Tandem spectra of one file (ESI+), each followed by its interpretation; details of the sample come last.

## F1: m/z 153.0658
small peaks [<5%]: [84.044 [C4H6NO+ (loss of C3H3NO)]; 96.044 [C5H6NO+ (loss of C2H3NO)]; 136.039 [C7H6NO2+ (loss of NH3)]]
mid-size peaks [5-25%]: [53.039 [C4H5+ (loss of C3H4N2O2)]; 80.049 [C5H6N+ (loss of C2H3NO2)]; 108.044 [C6H6NO+ (loss of CH3NO)]; 110.060 [C6H8NO+ (loss of HNCO)]; 126.055 [C6H8NO2+ (loss of HCN)]]
big peaks [>25%]: [92.049 [C6H6N+ (loss of CH3NO2)]; 153.066 [C7H9N2O2+ precursor]]
Annotation?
Likely N1-Methyl-4-pyridone-3-carboxamide, Cn1ccc(=O)c(C(N)=O)c1 (C7H8N2O2, [M+H]+). Likely class: Pyridines and derivatives. Confidence 0.76. RT 494 s.
Ranked candidates for C7H8N2O2 [M+H]+: N1-Methyl-4-pyridone-3-carboxamide, Cn1ccc(=O)c(C(N)=O)c1, p=0.76; N1-Methyl-2-pyridone-5-carboxamide, Cn1cc(C(N)=O)ccc1=O, p=0.19; none of these, p=0.05

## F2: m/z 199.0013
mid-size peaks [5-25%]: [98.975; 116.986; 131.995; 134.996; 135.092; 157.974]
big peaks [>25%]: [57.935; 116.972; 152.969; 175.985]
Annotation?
Reads as inorganic or metal-containing ion. Confidence 0.80. RT 415 s.

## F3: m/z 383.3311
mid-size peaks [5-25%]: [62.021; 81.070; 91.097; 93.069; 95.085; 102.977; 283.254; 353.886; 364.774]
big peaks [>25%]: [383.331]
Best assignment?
Ion formula C27H43O+; adduct and structure open. A better scan would help confirm this. RT 406 s.

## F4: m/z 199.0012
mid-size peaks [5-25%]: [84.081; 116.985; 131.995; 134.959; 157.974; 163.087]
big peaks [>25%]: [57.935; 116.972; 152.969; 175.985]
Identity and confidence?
Reads as inorganic or metal-containing ion. Confidence 0.80. RT 444 s.

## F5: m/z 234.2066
small peaks [<5%]: [58.065 [C3H8N+ (loss of C9H20O3)]; 86.060 [C4H8NO+ (loss of C8H20O2)]; 118.086 [C5H12NO2+ (loss of C7H16O)]; 166.988]
mid-size peaks [5-25%]: [56.049 [C3H6N+ (loss of C9H22O3)]; 57.070 [C4H9+ (loss of C8H19NO3)]; 88.076 [C4H10NO+ (loss of C8H18O2)]; 122.081 [C4H12NO3+ (loss of C8H16)]]
big peaks [>25%]: [186.185 [C11H24NO+ (loss of CH4O2)]; 234.207 [C12H28NO3+ precursor]]
What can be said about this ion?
Tentatively N,N-bis(2-hydroxyethyl)octan-1-amine oxide, CCCCCCCC[N+]([O-])(CCO)CCO (C12H27NO3, [M+H]+). Confidence 0.52. RT 431 s.
Ranked candidates for C12H27NO3 [M+H]+: N,N-bis(2-hydroxyethyl)octan-1-amine oxide, CCCCCCCC[N+]([O-])(CCO)CCO, p=0.52; CCCCC(CC)C[N+]([O-])(CCO)CCO (in silico), p=0.03; none of these, p=0.45

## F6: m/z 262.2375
small peaks [<5%]: [115.065; 130.063; 205.228]
mid-size peaks [5-25%]: [56.049 [C3H6N+]; 57.070 [C4H9+]; 74.060 [C3H8NO+ (loss of C11H24O2)]; 88.076 [C4H10NO+ (loss of C10H22O2)]; 122.081 [C4H12NO3+ (loss of C10H20)]]
big peaks [>25%]: [214.216 [C13H28NO+ (loss of CH4O2)]; 262.237 [C14H32NO3+ precursor]]
Identity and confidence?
[M+H]+ of C14H31NO3; a weak lead is N,N-bis(2-hydroxyethyl)decan-1-amine oxide, CCCCCCCCCC[N+]([O-])(CCO)CCO or something close to it. Confidence 0.62. RT 514 s.
Ranked candidates for C14H31NO3 [M+H]+: N,N-bis(2-hydroxyethyl)decan-1-amine oxide, CCCCCCCCCC[N+]([O-])(CCO)CCO, p=0.62; none of these, p=0.38

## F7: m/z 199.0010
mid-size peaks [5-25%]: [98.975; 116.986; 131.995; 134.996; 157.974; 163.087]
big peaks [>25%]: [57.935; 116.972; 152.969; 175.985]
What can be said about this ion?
Reads as inorganic or metal-containing ion. Confidence 0.80. RT 395 s.

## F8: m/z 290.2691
small peaks [<5%]: [57.070 [C4H9+]; 69.987; 74.060 [C3H8NO+]; 93.936; 99.020; 122.081 [C4H12NO3+ (loss of C12H24)]; 190.092]
mid-size peaks [5-25%]: [88.076 [C4H10NO+]]
big peaks [>25%]: [242.248 [C15H32NO+ (loss of CH4O2)]; 290.269 [C16H36NO3+ precursor]]
Which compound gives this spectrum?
Ion C16H36NO3+, likely [M+H]+ of C16H35NO3; structure open. Confidence 0.84. RT 585 s.
Ranked candidates for C16H35NO3 [M+H]+: N,N-bis(2-hydroxyethyl)dodecan-1-amine oxide, CCCCCCCCCCCC[N+]([O-])(CCO)CCO, p=0.49; none of these, p=0.51

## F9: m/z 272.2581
small peaks [<5%]: [64.968; 84.997; 95.038; 111.916; 123.081 [C8H11O+ (loss of C8H23NO)]; 216.107]
mid-size peaks [5-25%]: [57.070 [C4H9+]; 58.065 [C3H8N+]; 104.070 [C4H10NO2+ (loss of C12H24)]]
big peaks [>25%]: [272.259 [C16H34NO2+ precursor]]
What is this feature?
[M+H]+ of C16H33NO2; a weak lead is 2-(Dodecyldimethylammonio)acetate, CCCCCCCCCCCC[N+](C)(C)CC(=O)[O-] or something close to it. Confidence 0.63. RT 575 s.
Ranked candidates for C16H33NO2 [M+H]+: 2-(Dodecyldimethylammonio)acetate, CCCCCCCCCCCC[N+](C)(C)CC(=O)[O-], p=0.63; none of these, p=0.37

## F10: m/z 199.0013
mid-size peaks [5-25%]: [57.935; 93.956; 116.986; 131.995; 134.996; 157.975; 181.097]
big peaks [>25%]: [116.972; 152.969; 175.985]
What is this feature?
Reads as inorganic or metal-containing ion. Confidence 0.80. RT 454 s.

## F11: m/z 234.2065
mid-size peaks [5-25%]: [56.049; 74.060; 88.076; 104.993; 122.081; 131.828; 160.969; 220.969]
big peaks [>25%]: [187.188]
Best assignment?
Ion formula C12H28NO3+; adduct and structure open. A better scan would help confirm this. Much of the strong signal is not assigned to this ion. RT 428 s.

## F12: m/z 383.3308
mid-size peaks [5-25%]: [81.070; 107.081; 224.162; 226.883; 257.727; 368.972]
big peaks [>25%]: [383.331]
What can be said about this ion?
Best ion formula, uncertain: C27H43O+. RT 435 s.

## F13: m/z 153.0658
small peaks [<5%]: [84.044 [C4H6NO+ (loss of C3H3NO)]; 95.013 [C5H3O2+ (loss of C2H6N2)]; 96.044 [C5H6NO+ (loss of C2H3NO)]]
mid-size peaks [5-25%]: [53.039 [C4H5+ (loss of C3H4N2O2)]; 80.049 [C5H6N+ (loss of C2H3NO2)]; 108.044 [C6H6NO+ (loss of CH3NO)]; 110.060 [C6H8NO+ (loss of HNCO)]; 126.055 [C6H8NO2+ (loss of HCN)]]
big peaks [>25%]: [92.049 [C6H6N+ (loss of CH3NO2)]; 153.066 [C7H9N2O2+ precursor]]
Annotation?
Likely N1-Methyl-4-pyridone-3-carboxamide, Cn1ccc(=O)c(C(N)=O)c1 (C7H8N2O2, [M+H]+). Confidence 0.77. RT 546 s.
Ranked candidates for C7H8N2O2 [M+H]+: N1-Methyl-4-pyridone-3-carboxamide, Cn1ccc(=O)c(C(N)=O)c1, p=0.77; N1-Methyl-2-pyridone-5-carboxamide, Cn1cc(C(N)=O)ccc1=O, p=0.19; none of these, p=0.04

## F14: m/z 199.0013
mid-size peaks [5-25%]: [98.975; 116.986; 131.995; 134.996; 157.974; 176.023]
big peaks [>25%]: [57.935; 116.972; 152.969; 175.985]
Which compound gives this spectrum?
Reads as inorganic or metal-containing ion. Confidence 0.80. RT 377 s.

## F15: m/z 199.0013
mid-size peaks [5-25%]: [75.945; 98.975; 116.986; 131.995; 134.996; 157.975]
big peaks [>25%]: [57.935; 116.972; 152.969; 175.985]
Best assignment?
Reads as inorganic or metal-containing ion. Confidence 0.80. RT 388 s.

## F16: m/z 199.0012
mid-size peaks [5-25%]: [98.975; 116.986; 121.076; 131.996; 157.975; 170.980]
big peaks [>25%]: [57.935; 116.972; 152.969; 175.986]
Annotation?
Reads as inorganic or metal-containing ion. Confidence 0.80. RT 434 s.

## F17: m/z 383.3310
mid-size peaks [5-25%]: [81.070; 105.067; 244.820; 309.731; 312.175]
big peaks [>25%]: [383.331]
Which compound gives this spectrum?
Best ion formula, uncertain: C27H43O+. RT 383 s.

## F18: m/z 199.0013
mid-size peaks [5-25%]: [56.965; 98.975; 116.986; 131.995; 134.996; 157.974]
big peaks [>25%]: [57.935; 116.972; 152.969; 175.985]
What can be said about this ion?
Reads as inorganic or metal-containing ion. Confidence 0.80. RT 407 s.

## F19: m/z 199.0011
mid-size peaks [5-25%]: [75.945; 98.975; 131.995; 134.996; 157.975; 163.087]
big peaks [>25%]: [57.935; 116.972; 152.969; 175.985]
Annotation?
Reads as inorganic or metal-containing ion. Confidence 0.80. RT 411 s.

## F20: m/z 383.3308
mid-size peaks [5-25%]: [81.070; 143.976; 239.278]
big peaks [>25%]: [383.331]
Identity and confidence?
Ion C27H43O+, likely [M+H]+ of C27H42O; structure open. RT 390 s.

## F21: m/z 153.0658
small peaks [<5%]: [122.024 [C6H4NO2+ (loss of CH5N)]; 136.039 [C7H6NO2+ (loss of NH3)]]
mid-size peaks [5-25%]: [53.039 [C4H5+ (loss of C3H4N2O2)]; 80.049 [C5H6N+ (loss of C2H3NO2)]; 96.044 [C5H6NO+ (loss of C2H3NO)]; 108.044 [C6H6NO+ (loss of CH3NO)]; 110.060 [C6H8NO+ (loss of HNCO)]; 126.055 [C6H8NO2+ (loss of HCN)]]
big peaks [>25%]: [92.049 [C6H6N+ (loss of CH3NO2)]; 153.066 [C7H9N2O2+ precursor]]
Best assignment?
Likely N1-Methyl-4-pyridone-3-carboxamide, Cn1ccc(=O)c(C(N)=O)c1 (C7H8N2O2, [M+H]+). Likely class: Pyridines and derivatives. Confidence 0.76. RT 535 s.
Ranked candidates for C7H8N2O2 [M+H]+: N1-Methyl-4-pyridone-3-carboxamide, Cn1ccc(=O)c(C(N)=O)c1, p=0.76; N1-Methyl-2-pyridone-5-carboxamide, Cn1cc(C(N)=O)ccc1=O, p=0.19; none of these, p=0.05

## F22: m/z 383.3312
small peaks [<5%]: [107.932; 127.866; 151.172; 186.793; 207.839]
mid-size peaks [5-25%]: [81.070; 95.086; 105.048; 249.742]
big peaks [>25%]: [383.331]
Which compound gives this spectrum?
Best ion formula, uncertain: C27H43O+. A better scan would help confirm this. RT 379 s.

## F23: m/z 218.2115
small peaks [<5%]: [71.085 [C5H11+ (loss of C7H17NO2)]; 102.091 [C5H12NO+ (loss of C7H16O)]; 118.090; 174.185 [C10H24NO+ (loss of C2H4O)]]
mid-size peaks [5-25%]: [57.070 [C4H9+ (loss of C8H19NO2)]; 70.065 [C4H8N+ (loss of C8H20O2)]; 88.076 [C4H10NO+ (loss of C8H18O)]; 106.086 [C4H12NO2+ (loss of C8H16)]; 200.201 [C12H26NO+ (loss of H2O)]]
big peaks [>25%]: [218.212 [C12H28NO2+ precursor]]
Which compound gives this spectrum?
Tentatively 2-[2-hydroxyethyl(octyl)amino]ethanol, CCCCCCCCN(CCO)CCO (C12H27NO2, [M+H]+). Confidence 0.59. RT 453 s.
Ranked candidates: 2-[2-hydroxyethyl(octyl)amino]ethanol, CCCCCCCCN(CCO)CCO as [M+H]+, p=0.59; Dodecanoic acid, CCCCCCCCCCCC(=O)O as [M+NH4]+, p=0.07; none of these, p=0.34

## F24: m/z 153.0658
small peaks [<5%]: [95.013 [C5H3O2+ (loss of C2H6N2)]; 122.024 [C6H4NO2+ (loss of CH5N)]]
mid-size peaks [5-25%]: [53.039 [C4H5+ (loss of C3H4N2O2)]; 80.049 [C5H6N+ (loss of C2H3NO2)]; 96.044 [C5H6NO+ (loss of C2H3NO)]; 108.044 [C6H6NO+ (loss of CH3NO)]; 110.060 [C6H8NO+ (loss of HNCO)]; 126.055 [C6H8NO2+ (loss of HCN)]]
big peaks [>25%]: [92.049 [C6H6N+ (loss of CH3NO2)]; 153.066 [C7H9N2O2+ precursor]]
Annotation?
Likely N1-Methyl-4-pyridone-3-carboxamide, Cn1ccc(=O)c(C(N)=O)c1 (C7H8N2O2, [M+H]+). Confidence 0.77. RT 531 s.
Ranked candidates for C7H8N2O2 [M+H]+: N1-Methyl-4-pyridone-3-carboxamide, Cn1ccc(=O)c(C(N)=O)c1, p=0.77; N1-Methyl-2-pyridone-5-carboxamide, Cn1cc(C(N)=O)ccc1=O, p=0.19; none of these, p=0.04

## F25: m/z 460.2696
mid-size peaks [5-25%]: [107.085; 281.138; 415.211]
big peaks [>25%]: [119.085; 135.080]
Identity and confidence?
Neutral losses: C2H7N to 415.211. Formula candidates: C26H38NO6+, score 0.84. Under C26H38NO6+: fragments: 415.211 C24H31O6+, 281.138 C15H21O5+, 135.080 C9H11O+, 119.085 C9H11+, 107.085 C8H11+. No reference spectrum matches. RT 581 s.

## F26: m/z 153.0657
small peaks [<5%]: [84.044 [C4H6NO+ (loss of C3H3NO)]; 95.013 [C5H3O2+ (loss of C2H6N2)]; 96.044 [C5H6NO+ (loss of C2H3NO)]]
mid-size peaks [5-25%]: [53.039 [C4H5+ (loss of C3H4N2O2)]; 80.049 [C5H6N+ (loss of C2H3NO2)]; 108.044 [C6H6NO+ (loss of CH3NO)]; 110.060 [C6H8NO+ (loss of HNCO)]; 126.055 [C6H8NO2+ (loss of HCN)]]
big peaks [>25%]: [92.049 [C6H6N+ (loss of CH3NO2)]; 153.066 [C7H9N2O2+ precursor]]
Annotation?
Likely N1-Methyl-4-pyridone-3-carboxamide, Cn1ccc(=O)c(C(N)=O)c1 (C7H8N2O2, [M+H]+). Confidence 0.77. RT 512 s.
Ranked candidates for C7H8N2O2 [M+H]+: N1-Methyl-4-pyridone-3-carboxamide, Cn1ccc(=O)c(C(N)=O)c1, p=0.77; N1-Methyl-2-pyridone-5-carboxamide, Cn1cc(C(N)=O)ccc1=O, p=0.19; none of these, p=0.04

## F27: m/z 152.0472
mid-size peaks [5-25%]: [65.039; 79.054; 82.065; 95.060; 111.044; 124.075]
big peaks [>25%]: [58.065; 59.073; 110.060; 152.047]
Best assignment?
Small ions: 111.044 C6H7O2+, 79.054 C6H7+, 58.065 C3H8N+. Formula: undetermined. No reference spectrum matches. RT 389 s.

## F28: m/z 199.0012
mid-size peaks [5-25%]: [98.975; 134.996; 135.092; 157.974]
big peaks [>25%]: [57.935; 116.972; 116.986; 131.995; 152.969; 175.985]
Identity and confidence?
Reads as inorganic or metal-containing ion. Confidence 0.80. RT 401 s.

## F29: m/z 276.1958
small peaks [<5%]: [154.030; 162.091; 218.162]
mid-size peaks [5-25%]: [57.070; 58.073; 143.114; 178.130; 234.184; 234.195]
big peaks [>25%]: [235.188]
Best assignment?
Best ion formula, uncertain: C17H26NO2+. Much of the strong signal is not assigned to this ion. RT 531 s.

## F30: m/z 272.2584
mid-size peaks [5-25%]: [56.979; 58.073; 59.068; 71.085 [C5H11+]; 72.089; 200.887]
big peaks [>25%]: [57.070 [C4H9+]; 58.065 [C3H8N+]; 104.070 [C4H10NO2+ (loss of C12H24)]; 105.074]
Annotation?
Likely 2-(Dodecyldimethylammonio)acetate, CCCCCCCCCCCC[N+](C)(C)CC(=O)[O-] or a close isomer (C16H33NO2, [M+H]+). Likely class: Carboxylic acids and derivatives. Confidence 0.80. RT 572 s.
Ranked candidates for C16H33NO2 [M+H]+: 2-(Dodecyldimethylammonio)acetate, CCCCCCCCCCCC[N+](C)(C)CC(=O)[O-], p=0.80; none of these, p=0.20

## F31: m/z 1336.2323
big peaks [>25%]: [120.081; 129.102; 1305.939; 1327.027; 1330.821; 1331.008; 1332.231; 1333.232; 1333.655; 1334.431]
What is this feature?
Small ions: 129.102 C6H13N2O+, 120.081 C8H10N+. Formula: undetermined. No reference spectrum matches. RT 479 s.

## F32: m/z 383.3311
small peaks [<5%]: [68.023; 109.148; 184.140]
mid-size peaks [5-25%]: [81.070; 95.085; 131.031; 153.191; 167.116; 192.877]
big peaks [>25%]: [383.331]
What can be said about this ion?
Best ion formula, uncertain: C27H43O+. RT 445 s.

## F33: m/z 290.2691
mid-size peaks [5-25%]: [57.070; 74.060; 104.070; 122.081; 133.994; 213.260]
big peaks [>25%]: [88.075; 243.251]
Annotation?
Best ion formula, uncertain: C16H36NO3+. Much of the strong signal is not assigned to this ion. RT 577 s.

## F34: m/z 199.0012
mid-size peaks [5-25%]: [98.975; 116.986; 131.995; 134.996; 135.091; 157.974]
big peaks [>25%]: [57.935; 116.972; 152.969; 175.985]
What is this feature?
Reads as inorganic or metal-containing ion. Confidence 0.80. RT 383 s.

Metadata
Acquired on: Orbitrap Fusion Lumos
Study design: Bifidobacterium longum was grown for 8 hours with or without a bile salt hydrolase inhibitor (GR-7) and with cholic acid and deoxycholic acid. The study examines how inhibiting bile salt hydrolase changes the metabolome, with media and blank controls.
Run type: blank
Method: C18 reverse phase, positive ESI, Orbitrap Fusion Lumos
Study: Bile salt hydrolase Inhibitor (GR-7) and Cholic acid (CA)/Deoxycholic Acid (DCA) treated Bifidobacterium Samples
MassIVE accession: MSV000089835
